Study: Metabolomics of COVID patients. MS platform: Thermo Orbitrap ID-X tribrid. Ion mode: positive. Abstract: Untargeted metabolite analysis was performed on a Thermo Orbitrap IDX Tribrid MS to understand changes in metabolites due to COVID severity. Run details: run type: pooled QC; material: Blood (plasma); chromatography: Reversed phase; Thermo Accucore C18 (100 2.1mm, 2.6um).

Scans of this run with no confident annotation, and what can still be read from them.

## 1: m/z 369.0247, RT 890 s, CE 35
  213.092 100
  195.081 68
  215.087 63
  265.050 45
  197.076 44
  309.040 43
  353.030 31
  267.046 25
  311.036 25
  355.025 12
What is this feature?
Ranked ion formulas (unconfirmed): C15H15BrFN2O3+ (score 0.28, explains 58%).

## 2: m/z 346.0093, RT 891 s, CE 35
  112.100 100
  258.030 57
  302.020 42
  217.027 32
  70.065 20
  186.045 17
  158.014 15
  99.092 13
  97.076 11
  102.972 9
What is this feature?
Losses from the precursor: CO2 to 302.020. Small ions: 99.092 C5H11N2+, 97.076 C5H9N2+, 70.065 C4H8N+. Possible markers: 70.065 (proline immonium).

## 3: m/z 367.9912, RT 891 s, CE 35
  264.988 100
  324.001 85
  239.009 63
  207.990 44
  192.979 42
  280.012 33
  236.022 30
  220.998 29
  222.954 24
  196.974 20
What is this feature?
Reads as iron adduct ion (FeC9H14NO11+). Confidence 0.84.

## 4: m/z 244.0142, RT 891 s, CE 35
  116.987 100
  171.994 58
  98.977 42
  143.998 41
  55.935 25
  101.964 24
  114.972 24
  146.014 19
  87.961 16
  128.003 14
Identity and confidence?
Reads as iron adduct ion (FeC7H12N2O4+). Confidence 0.89.

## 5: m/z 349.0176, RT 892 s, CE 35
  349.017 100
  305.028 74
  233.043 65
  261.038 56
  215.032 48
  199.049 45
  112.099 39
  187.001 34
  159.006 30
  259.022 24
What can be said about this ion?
Losses from the precursor: CO2 to 305.028.

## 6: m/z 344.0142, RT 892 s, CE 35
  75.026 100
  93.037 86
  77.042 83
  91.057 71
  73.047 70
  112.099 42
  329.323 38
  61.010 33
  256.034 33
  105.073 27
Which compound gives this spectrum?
Ranked ion formulas (unconfirmed): C17H11ClNO3S+ (score 0.33, explains 51%). The spectrum may be mixed.

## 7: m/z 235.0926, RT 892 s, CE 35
  102.055 100 C4H8NO2+ (*CCNCC(=O)O)
  56.050 61 C3H6N+ loss of C5H9NO6
  132.066 34 C5H10NO3+ loss of C3H5NO3
  160.061 25 C6H10NO4+ (*CCN(CC(=O)O)CC(=O)O)
  189.087 12 C7H13N2O4+ loss of CH2O2
  86.060 12 C4H8NO+ loss of C4H7NO5
  235.093 12 precursor
  74.060 8 C3H8NO+ loss of C5H7NO5
  114.055 7 C5H8NO2+ loss of C3H7NO4
  217.082 6 C8H13N2O5+ loss of H2O
Identity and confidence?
[M+H]+ of C8H14N2O6, probably Ethylenediaminetriacetic acid, O=C(O)CNCCN(CC(=O)O)CC(=O)O. Confidence 0.71.
Candidates for C8H14N2O6 [M+H]+, with the chance of each: Ethylenediaminetriacetic acid, O=C(O)CNCCN(CC(=O)O)CC(=O)O (71%); something else (29%)

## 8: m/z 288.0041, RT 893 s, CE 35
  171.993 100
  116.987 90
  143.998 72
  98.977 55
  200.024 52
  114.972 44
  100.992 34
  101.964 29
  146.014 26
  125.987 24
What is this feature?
Unassigned.

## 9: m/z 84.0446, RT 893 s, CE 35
  84.044 100 precursor
  56.050 33 C3H6N+ loss of CO
  55.054 4
  69.057 2
  73.900 1
  72.916 1
Identity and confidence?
Ion C4H6NO+, likely [M+H]+ of C4H5NO; structure open. Confidence 0.80.

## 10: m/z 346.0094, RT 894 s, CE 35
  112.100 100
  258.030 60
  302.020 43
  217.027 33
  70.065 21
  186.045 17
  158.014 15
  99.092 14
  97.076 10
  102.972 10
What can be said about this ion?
Losses from the precursor: CO2 to 302.020. Small ions: 99.092 C5H11N2+, 97.076 C5H9N2+, 70.065 C4H8N+. Possible markers: 70.065 (proline immonium).

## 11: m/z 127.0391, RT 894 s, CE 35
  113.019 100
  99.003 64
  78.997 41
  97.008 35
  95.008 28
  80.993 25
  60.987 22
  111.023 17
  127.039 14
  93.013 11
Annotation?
Ion formula probably C6H7O3+. Much of the strong signal is not assigned to this ion. The spectrum may be mixed.

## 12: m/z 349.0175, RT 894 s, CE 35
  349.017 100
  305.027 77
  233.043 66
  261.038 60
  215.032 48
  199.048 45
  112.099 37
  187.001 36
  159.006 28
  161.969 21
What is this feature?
Losses from the precursor: CO2 to 305.027.

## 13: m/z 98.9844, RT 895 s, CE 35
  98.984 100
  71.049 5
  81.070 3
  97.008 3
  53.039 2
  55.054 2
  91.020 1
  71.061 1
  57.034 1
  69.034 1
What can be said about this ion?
Ion formula probably C2H4KO2+. The spectrum may be mixed.

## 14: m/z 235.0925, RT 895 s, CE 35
  102.055 100 C4H8NO2+ (*CCNCC(=O)O)
  56.050 58 C3H6N+ loss of C5H9NO6
  132.066 33 C5H10NO3+ loss of C3H5NO3
  160.061 25 C6H10NO4+ (*CCN(CC(=O)O)CC(=O)O)
  86.060 12 C4H8NO+ loss of C4H7NO5
  235.093 12 precursor
  189.087 11 C7H13N2O4+ loss of CH2O2
  74.060 7 C3H8NO+ loss of C5H7NO5
  114.055 7 C5H8NO2+ loss of C3H7NO4
  217.082 6 C8H13N2O5+ loss of H2O
Identity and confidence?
[M+H]+ of C8H14N2O6, probably Ethylenediaminetriacetic acid, O=C(O)CNCCN(CC(=O)O)CC(=O)O. Class: Carboxylic acids and derivatives. Confidence 0.71.
Candidates for C8H14N2O6 [M+H]+, with the chance of each: Ethylenediaminetriacetic acid, O=C(O)CNCCN(CC(=O)O)CC(=O)O (71%); something else (29%)

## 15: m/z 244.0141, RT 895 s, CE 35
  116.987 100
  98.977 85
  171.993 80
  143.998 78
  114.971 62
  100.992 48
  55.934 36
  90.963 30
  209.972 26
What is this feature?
Reads as iron adduct ion (FeC7H12N2O4+). Confidence 0.89.
